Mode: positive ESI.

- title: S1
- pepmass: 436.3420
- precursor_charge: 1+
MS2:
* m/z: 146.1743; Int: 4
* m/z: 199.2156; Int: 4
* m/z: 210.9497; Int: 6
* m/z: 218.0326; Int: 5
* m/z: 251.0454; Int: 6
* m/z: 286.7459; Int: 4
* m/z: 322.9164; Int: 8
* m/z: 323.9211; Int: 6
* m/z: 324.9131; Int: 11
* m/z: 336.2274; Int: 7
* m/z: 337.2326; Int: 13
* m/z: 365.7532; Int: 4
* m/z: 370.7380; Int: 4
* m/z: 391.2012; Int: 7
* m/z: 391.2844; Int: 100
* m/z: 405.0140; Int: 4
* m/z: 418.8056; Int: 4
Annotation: Ion formula probably C26H46NO4+. Observed at 0.3 min.

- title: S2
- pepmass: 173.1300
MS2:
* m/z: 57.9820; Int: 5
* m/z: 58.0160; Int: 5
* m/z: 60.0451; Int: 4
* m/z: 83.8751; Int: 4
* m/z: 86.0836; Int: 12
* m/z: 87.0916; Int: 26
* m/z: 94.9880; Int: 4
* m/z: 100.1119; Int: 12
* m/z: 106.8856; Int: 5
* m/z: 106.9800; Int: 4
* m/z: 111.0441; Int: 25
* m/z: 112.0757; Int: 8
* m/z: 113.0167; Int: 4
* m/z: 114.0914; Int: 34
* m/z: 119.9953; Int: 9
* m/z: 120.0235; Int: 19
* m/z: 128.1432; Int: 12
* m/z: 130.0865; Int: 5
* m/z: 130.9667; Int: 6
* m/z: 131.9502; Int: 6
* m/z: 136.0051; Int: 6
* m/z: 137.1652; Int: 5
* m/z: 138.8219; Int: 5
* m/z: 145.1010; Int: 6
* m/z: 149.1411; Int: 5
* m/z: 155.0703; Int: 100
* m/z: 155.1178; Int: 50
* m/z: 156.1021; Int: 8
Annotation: Low-mass fragments fit 100.1119 C6H14N+, 87.0916 C4H11N2+. Observed at 1.9 min.

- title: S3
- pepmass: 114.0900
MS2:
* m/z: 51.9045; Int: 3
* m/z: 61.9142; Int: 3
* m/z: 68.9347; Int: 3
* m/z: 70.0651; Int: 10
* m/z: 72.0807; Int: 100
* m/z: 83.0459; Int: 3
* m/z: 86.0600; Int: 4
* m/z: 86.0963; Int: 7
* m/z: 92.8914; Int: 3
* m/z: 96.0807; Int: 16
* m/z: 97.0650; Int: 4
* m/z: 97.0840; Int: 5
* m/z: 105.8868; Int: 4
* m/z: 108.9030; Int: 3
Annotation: Neutral losses: H2O to 96.0807, C2H2O to 72.0807. Low-mass fragments fit 96.0807 C6H10N+, 86.0963 C5H12N+, 72.0807 C4H10N+, 70.0651 C4H8N+. Observed at 2.1 min.

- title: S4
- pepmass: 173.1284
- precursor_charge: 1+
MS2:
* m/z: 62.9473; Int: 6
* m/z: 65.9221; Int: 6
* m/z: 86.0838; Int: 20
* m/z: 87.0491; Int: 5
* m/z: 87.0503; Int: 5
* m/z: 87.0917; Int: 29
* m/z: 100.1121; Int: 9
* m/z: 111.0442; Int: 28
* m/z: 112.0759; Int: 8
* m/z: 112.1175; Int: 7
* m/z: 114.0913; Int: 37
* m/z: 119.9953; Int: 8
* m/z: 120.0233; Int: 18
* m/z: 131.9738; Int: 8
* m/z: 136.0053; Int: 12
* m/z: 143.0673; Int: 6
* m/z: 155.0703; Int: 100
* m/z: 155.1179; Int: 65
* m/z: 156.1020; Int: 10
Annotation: Fragments: 156.1020 C8H14NO2+, 155.1179 C8H15N2O+, 114.0913 C6H12NO+, 112.0759 C6H10NO+, 100.1121 C6H14N+, 87.0917 C4H11N2+. C8H17N2O2+; most likely C8H16N2O2 as [M+H]+. No structure assigned. Some main peaks are unassigned, so the spectrum may be mixed. Observed at 0.2 min.

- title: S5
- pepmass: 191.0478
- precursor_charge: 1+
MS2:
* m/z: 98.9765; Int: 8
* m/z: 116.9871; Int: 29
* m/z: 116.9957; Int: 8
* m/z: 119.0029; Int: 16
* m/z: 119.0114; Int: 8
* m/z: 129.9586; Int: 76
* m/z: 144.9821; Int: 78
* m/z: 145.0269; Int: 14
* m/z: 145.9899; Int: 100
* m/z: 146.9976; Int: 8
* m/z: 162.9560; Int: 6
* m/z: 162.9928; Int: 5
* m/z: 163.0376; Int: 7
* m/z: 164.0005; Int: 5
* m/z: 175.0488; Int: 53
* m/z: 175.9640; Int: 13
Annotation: Likely metal adduct ion. Observed at 0.9 min.

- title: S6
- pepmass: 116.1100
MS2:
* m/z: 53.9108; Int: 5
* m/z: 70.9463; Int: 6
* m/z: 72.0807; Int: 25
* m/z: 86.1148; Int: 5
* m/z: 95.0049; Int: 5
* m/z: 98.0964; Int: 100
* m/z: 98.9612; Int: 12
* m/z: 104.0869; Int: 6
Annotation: No annotation. Observed at 1.6 min.

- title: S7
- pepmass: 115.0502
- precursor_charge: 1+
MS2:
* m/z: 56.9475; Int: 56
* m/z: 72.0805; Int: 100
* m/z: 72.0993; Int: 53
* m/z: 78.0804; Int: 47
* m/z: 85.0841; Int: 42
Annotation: C4H7N2O2+; most likely C4H6N2O2 as [M+H]+. No structure assigned. Some main peaks are unassigned, so the spectrum may be mixed. Observed at 2.1 min.

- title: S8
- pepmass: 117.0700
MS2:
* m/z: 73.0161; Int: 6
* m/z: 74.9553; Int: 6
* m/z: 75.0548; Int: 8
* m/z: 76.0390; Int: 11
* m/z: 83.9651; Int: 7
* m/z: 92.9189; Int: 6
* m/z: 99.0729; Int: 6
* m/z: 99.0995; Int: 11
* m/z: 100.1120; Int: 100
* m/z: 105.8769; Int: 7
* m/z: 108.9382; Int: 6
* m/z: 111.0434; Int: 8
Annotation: No confident match or formula. Observed at 1.5 min.

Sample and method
Source given for the study: environmental samples
Instrument: LTQ Orbitrap Velos Pro
Material: stream water
Microcosm type: abiotic
Health: hydraulic fracturing impacted
Treatment: DBNPA biocide
Setting: Laurel stream
Time: day 28
Project: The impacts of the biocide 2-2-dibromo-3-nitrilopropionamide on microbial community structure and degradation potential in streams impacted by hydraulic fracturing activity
